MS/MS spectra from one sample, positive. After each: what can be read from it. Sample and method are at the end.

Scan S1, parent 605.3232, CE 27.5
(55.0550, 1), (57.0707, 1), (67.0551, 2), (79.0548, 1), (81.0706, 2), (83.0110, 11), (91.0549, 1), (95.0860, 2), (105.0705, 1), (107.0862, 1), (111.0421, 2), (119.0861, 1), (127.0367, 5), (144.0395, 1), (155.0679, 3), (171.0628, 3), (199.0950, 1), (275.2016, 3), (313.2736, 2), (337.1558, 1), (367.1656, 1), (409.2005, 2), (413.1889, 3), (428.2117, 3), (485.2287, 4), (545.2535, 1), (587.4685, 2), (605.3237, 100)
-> Low-mass fragments fit 119.0861 C9H11+, 107.0862 C8H11+, 105.0705 C8H9+, 95.0860 C7H11+, 91.0549 C7H7+, 81.0706 C6H9+, 79.0548 C6H7+. No confident formula. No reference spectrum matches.

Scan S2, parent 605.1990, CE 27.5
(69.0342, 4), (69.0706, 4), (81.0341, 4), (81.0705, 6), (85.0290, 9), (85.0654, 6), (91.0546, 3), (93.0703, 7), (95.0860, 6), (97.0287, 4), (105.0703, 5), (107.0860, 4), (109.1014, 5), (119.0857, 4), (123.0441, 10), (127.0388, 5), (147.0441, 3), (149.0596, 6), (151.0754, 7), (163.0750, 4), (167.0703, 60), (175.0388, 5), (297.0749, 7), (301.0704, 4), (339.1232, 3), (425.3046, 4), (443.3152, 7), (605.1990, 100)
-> Best ion formula, uncertain: C28H38KO12+.
Peak assignments: 69.0342 C4H5O+ | 69.0706 C5H9+ | 81.0341 C5H5O+ | 81.0705 C6H9+ | 85.0290 C4H5O2+ | 85.0654 C5H9O+ | 91.0546 C7H7+ | 93.0703 C7H9+ | 95.0860 C7H11+ | 97.0287 C5H5O2+ | 105.0703 C8H9+ | 107.0860 C8H11+ | 109.1014 C8H13+ | 119.0857 C9H11+ | 123.0441 C7H7O2+ | 127.0388 C6H7O3+ | 147.0441 C9H7O2+ | 149.0596 C9H9O2+ | 151.0754 C9H11O2+ | 163.0750 C10H11O2+ | 167.0703 C9H11O3+ | 175.0388 C10H7O3+ | 301.0704 C16H13O6+ | 339.1232 C20H19O5+ | 605.1990 C28H38KO12+ precursor

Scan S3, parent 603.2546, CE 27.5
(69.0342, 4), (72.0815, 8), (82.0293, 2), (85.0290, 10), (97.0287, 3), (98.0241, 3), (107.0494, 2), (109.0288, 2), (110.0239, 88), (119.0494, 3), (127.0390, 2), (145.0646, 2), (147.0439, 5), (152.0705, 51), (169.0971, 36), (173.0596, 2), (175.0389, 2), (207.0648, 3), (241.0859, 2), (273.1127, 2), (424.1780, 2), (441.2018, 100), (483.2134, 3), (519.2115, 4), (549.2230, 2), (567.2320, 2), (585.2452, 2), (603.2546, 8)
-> Ion C30H39N2O11+, likely [M+H]+ of C30H38N2O11; structure open.
Peak assignments: 72.0815 C4H10N+ | 85.0290 C4H5O2+ | 110.0239 C5H4NO2+ | 147.0439 C9H7O2+ | 152.0705 C8H10NO2+ | 169.0971 C8H13N2O2+ | 441.2018 C24H29N2O6+ | 603.2546 C30H39N2O11+ precursor

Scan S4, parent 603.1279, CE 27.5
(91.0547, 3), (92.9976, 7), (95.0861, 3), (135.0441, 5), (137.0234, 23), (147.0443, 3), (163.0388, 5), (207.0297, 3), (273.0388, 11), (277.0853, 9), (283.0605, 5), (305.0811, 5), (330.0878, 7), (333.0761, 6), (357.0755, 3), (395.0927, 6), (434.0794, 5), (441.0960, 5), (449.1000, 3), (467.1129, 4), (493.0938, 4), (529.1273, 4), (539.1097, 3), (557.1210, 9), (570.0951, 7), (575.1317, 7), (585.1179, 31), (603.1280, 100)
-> Best ion formula, uncertain: C35H23O10+.
Peak assignments: 91.0547 C7H7+ | 135.0441 C8H7O2+ | 137.0234 C7H5O3+ | 147.0443 C9H7O2+ | 163.0388 C9H7O3+ | 207.0297 C10H7O5+ | 273.0388 C14H9O6+ | 277.0853 C18H13O3+ | 283.0605 C16H11O5+ | 305.0811 C19H13O4+ | 330.0878 C21H14O4+• | 333.0761 C20H13O5+ | 357.0755 C22H13O5+ | 395.0927 C25H15O5+ | 434.0794 C27H14O6+• | 441.0960 C26H17O7+ | 467.1129 C28H19O7+ | 493.0938 C29H17O8+ | 529.1273 C33H21O7+ (C2H2O3 lost) | 570.0951 C34H18O9+• | 585.1179 C35H21O9+ (H2O lost) | 603.1280 C35H23O10+ precursor

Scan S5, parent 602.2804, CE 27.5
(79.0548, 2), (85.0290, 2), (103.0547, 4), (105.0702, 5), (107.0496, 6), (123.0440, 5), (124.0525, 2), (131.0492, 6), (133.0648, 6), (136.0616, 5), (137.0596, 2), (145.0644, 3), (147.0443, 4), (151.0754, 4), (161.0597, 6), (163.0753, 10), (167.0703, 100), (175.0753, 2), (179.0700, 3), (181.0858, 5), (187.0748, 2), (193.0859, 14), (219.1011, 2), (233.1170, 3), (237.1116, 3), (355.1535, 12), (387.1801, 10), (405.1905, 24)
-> [M+NH4]+ of C28H40O13; a weak lead is COc1cc(CC(CO)C(COC2OC(CO)C(O)C(O)C2O)Cc2cc(OC)c(O)c(OC)c2)cc(OC)c1O or something close to it.
Peak assignments: 105.0702 C8H9+ | 107.0496 C7H7O+ | 123.0440 C7H7O2+ | 131.0492 C9H7O+ | 133.0648 C9H9O+ | 161.0597 C10H9O2+ | 163.0753 C10H11O2+ | 167.0703 C9H11O3+ | 181.0858 C10H13O3+ | 193.0859 C11H13O3+ | 405.1905 C22H29O7+
Chance of each structure for C28H40O13 [M+NH4]+: 0.23 COc1cc(CC(CO)C(COC2OC(CO)C(O)C(O)C2O)Cc2cc(OC)c(O)c(OC)c2)cc(OC)c1O | 0.04 COCC(Cc1cc(OC)c(O)c(OC)c1)C(COC1OC(CO)C(O)C(O)C1O)Cc1cc(O)c(O)c(OC)c1 | 0.03 COc1cc(CC(CO)C(CO)Cc2cc(OC)c(OC3OC(CO)C(O)C(O)C3O)c(OC)c2)cc(OC)c1O | 0.70 something else

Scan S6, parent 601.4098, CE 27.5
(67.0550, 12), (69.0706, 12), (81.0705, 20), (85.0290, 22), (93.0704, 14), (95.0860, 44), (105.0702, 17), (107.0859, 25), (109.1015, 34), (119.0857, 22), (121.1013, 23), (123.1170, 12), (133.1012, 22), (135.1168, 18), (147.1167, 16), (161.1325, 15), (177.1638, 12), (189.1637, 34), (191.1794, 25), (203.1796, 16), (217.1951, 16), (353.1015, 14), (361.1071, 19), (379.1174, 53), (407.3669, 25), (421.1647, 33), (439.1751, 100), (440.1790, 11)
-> The ion is C36H57O7+.
Peak assignments: 67.0550 C5H7+ | 69.0706 C5H9+ | 81.0705 C6H9+ | 85.0290 C4H5O2+ | 93.0704 C7H9+ | 95.0860 C7H11+ | 105.0702 C8H9+ | 107.0859 C8H11+ | 109.1015 C8H13+ | 119.0857 C9H11+ | 121.1013 C9H13+ | 123.1170 C9H15+ | 133.1012 C10H13+ | 135.1168 C10H15+ | 147.1167 C11H15+ | 161.1325 C12H17+ | 177.1638 C13H21+ | 189.1637 C14H21+ | 191.1794 C14H23+ | 203.1796 C15H23+ | 217.1951 C16H25+ | 407.3669 C30H47+

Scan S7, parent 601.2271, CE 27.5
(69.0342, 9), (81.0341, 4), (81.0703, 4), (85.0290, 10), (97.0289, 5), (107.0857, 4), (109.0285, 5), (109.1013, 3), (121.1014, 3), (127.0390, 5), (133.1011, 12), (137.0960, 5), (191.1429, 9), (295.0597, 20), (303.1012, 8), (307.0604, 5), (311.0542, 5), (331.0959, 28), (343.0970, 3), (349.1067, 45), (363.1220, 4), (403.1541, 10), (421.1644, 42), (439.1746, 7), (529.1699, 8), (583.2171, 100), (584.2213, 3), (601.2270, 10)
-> Ion C31H37O12+, likely [M+H]+ of C31H36O12; structure open.
Peak assignments: 69.0342 C4H5O+ | 81.0341 C5H5O+ | 81.0703 C6H9+ | 85.0290 C4H5O2+ | 97.0289 C5H5O2+ | 107.0857 C8H11+ | 109.0285 C6H5O2+ | 127.0390 C6H7O3+ | 133.1011 C10H13+ | 137.0960 C9H13O+ | 191.1429 C13H19O+ | 295.0597 C17H11O5+ | 303.1012 C20H15O3+ | 307.0604 C18H11O5+ | 311.0542 C17H11O6+ | 331.0959 C21H15O4+ | 349.1067 C21H17O5+ | 363.1220 C22H19O5+ | 403.1541 C25H23O5+ | 421.1644 C25H25O6+ | 439.1746 C25H27O7+ | 529.1699 C27H29O11+ (C4H8O lost) | 583.2171 C31H35O11+ (H2O lost) | 601.2270 C31H37O12+ precursor

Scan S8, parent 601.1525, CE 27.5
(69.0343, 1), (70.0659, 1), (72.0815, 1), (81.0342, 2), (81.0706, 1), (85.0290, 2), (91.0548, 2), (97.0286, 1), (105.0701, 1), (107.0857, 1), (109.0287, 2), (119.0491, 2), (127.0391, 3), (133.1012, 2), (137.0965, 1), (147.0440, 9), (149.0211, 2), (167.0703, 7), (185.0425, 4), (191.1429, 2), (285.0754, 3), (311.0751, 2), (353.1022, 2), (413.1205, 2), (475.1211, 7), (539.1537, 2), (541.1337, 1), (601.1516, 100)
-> Neutral losses: C2H4O2 to 541.1337. Low-mass fragments fit 137.0965 C9H13O+, 133.1012 C10H13+, 127.0391 C6H7O3+, 109.0287 C6H5O2+, 107.0857 C8H11+, 105.0701 C8H9+, 97.0286 C5H5O2+, 91.0548 C7H7+, 85.0290 C4H5O2+, 81.0706 C6H9+. No confident formula. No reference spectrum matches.

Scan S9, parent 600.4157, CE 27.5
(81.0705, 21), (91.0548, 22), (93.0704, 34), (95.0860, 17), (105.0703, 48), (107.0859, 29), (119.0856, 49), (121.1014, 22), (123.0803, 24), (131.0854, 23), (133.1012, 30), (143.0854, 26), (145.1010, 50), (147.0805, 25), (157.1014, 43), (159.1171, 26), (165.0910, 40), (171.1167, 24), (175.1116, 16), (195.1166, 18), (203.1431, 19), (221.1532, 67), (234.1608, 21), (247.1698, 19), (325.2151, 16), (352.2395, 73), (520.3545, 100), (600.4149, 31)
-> Low-mass fragments fit 171.1167 C13H15+, 159.1171 C12H15+, 157.1014 C12H13+, 145.1010 C11H13+, 143.0854 C11H11+, 133.1012 C10H13+, 131.0854 C10H11+, 123.0803 C8H11O+, 121.1014 C9H13+, 119.0856 C9H11+, 107.0859 C8H11+, 105.0703 C8H9+, 95.0860 C7H11+, 93.0704 C7H9+, 91.0548 C7H7+, 81.0705 C6H9+. No confident formula. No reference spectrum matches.

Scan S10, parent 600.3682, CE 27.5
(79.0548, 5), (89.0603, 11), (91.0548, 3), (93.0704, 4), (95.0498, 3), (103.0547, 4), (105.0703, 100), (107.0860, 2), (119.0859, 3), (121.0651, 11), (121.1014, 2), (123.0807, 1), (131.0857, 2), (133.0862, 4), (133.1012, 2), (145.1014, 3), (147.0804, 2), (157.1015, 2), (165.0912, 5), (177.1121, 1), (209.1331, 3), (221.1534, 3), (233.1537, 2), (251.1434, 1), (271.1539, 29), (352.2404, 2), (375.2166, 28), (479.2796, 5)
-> Candidate ion formulas, none certain: C38H50NO5+ (score 0.63, explains 100%). Under C38H50NO5+: main product ions: 479.2796 C30H39O5+, 375.2166 C22H31O5+, 271.1539 C14H23O5+, 165.0912 C10H13O2+, 121.0651 C8H9O+, 105.0703 C8H9+, 103.0547 C8H7+, 93.0704 C7H9+, 79.0548 C6H7+. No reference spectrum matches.

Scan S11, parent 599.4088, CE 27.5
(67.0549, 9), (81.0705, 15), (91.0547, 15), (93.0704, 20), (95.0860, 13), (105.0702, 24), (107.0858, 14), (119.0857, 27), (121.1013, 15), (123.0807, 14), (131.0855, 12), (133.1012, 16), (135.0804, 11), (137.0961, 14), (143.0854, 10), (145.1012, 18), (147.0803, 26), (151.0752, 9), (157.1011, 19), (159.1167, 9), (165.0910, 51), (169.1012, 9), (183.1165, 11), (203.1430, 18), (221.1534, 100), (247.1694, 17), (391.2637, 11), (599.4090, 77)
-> Best ion formula, uncertain: C40H55O4+.
Peak assignments: 67.0549 C5H7+ | 81.0705 C6H9+ | 91.0547 C7H7+ | 93.0704 C7H9+ | 95.0860 C7H11+ | 105.0702 C8H9+ | 107.0858 C8H11+ | 119.0857 C9H11+ | 121.1013 C9H13+ | 123.0807 C8H11O+ | 131.0855 C10H11+ | 133.1012 C10H13+ | 135.0804 C9H11O+ | 137.0961 C9H13O+ | 143.0854 C11H11+ | 145.1012 C11H13+ | 147.0803 C10H11O+ | 151.0752 C9H11O2+ | 157.1011 C12H13+ | 159.1167 C12H15+ | 165.0910 C10H13O2+ | 169.1012 C13H13+ | 183.1165 C14H15+ | 203.1430 C14H19O+ | 221.1534 C14H21O2+ | 247.1694 C16H23O2+ | 391.2637 C27H35O2+ | 599.4090 C40H55O4+ precursor

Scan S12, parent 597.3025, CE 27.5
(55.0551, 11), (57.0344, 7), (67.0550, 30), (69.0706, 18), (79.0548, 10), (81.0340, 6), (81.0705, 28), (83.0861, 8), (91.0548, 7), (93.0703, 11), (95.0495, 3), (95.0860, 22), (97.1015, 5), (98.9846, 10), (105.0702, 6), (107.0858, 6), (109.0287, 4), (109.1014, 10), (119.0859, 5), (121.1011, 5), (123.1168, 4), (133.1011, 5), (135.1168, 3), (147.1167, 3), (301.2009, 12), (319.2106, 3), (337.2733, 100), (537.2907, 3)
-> Tentatively the lipid LPI 18:2 (C27H49O12P, [M+H]+).
Peak assignments: 55.0551 C4H7+ | 57.0344 C3H5O+ | 67.0550 C5H7+ | 69.0706 C5H9+ | 79.0548 C6H7+ | 81.0340 C5H5O+ | 81.0705 C6H9+ | 83.0861 C6H11+ | 91.0548 C7H7+ | 93.0703 C7H9+ | 95.0860 C7H11+ | 97.1015 C7H13+ | 98.9846 H4O4P+ | 105.0702 C8H9+ | 107.0858 C8H11+ | 109.0287 C6H5O2+ | 109.1014 C8H13+ | 119.0859 C9H11+ | 121.1011 C9H13+ | 133.1011 C10H13+ | 301.2009 C16H29O5+ | 337.2733 C21H37O3+

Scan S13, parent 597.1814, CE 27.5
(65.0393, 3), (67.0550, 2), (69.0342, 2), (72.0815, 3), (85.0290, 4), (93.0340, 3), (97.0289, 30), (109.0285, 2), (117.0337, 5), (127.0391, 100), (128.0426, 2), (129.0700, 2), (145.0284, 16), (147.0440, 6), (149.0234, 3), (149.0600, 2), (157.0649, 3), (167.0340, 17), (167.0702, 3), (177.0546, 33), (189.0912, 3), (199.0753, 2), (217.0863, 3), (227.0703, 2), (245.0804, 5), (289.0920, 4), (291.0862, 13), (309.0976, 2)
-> [M+H]+ of C27H32O15; a weak lead is COc1cc(C=CC(=O)OCC2(O)COC(OCC3OC(Oc4c(C)occc4=O)C(O)C(O)C3O)C2O)ccc1O or something close to it.
Peak assignments: 97.0289 C5H5O2+ | 117.0337 C8H5O+ | 127.0391 C6H7O3+ | 145.0284 C9H5O2+ | 147.0440 C9H7O2+ | 167.0340 C8H7O4+ | 177.0546 C10H9O3+ | 245.0804 C14H13O4+ | 291.0862 C15H15O6+
Chance of each structure for C27H32O15 [M+H]+: 0.39 COc1cc(C=CC(=O)OCC2(O)COC(OCC3OC(Oc4c(C)occc4=O)C(O)C(O)C3O)C2O)ccc1O | 0.61 something else

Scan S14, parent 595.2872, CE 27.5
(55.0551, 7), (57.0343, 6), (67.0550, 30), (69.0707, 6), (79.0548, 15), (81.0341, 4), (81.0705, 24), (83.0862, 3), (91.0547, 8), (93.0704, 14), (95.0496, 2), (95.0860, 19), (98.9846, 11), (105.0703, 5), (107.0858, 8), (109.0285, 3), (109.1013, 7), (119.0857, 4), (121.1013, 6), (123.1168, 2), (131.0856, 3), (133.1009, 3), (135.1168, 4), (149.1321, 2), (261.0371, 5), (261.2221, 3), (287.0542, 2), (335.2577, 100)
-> Probably LPI 18:3, C27H47O12P, as [M+H]+.
Peak assignments: 55.0551 C4H7+ | 57.0343 C3H5O+ | 67.0550 C5H7+ | 69.0707 C5H9+ | 79.0548 C6H7+ | 81.0705 C6H9+ | 91.0547 C7H7+ | 93.0704 C7H9+ | 95.0860 C7H11+ | 98.9846 H4O4P+ | 105.0703 C8H9+ | 107.0858 C8H11+ | 109.1013 C8H13+ | 119.0857 C9H11+ | 121.1013 C9H13+ | 261.0371 C6H14O9P+ | 335.2577 C21H35O3+

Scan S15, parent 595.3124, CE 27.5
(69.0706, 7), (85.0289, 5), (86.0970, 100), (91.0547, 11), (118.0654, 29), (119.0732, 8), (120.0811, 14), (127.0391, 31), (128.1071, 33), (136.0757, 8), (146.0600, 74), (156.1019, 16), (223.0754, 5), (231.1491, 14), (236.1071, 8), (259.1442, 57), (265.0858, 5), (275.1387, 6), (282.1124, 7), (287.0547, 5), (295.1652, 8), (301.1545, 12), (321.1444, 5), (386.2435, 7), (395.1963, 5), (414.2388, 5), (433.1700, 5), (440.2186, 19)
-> Best ion formula, uncertain: C32H43N4O7+.
Peak assignments: 69.0706 C5H9+ | 85.0289 C4H5O2+ | 86.0970 C5H12N+ | 91.0547 C7H7+ | 118.0654 C8H8N+ | 120.0811 C8H10N+ | 127.0391 C6H7O3+ | 128.1071 C7H14NO+ | 136.0757 C8H10NO+ | 146.0600 C9H8NO+ | 156.1019 C8H14NO2+ | 223.0754 C15H11O2+ | 231.1491 C14H19N2O+ | 236.1071 C16H14NO+ | 259.1442 C15H19N2O2+ | 265.0858 C17H13O3+ | 275.1387 C15H19N2O3+ | 282.1124 C17H16NO3+ | 287.0547 C15H11O6+ | 295.1652 C15H23N2O4+ | 301.1545 C17H21N2O3+ | 321.1444 C16H21N2O5+ | 386.2435 C22H32N3O3+ | 395.1963 C23H27N2O4+ | 414.2388 C23H32N3O4+ | 440.2186 C24H30N3O5+

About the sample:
Source given for the study: Ormosia hosiei
Mass spectrometer: Q Exactive
Dataset: Reference metabolome of Ormosia hosiei, several tissues, redundant spectra removed
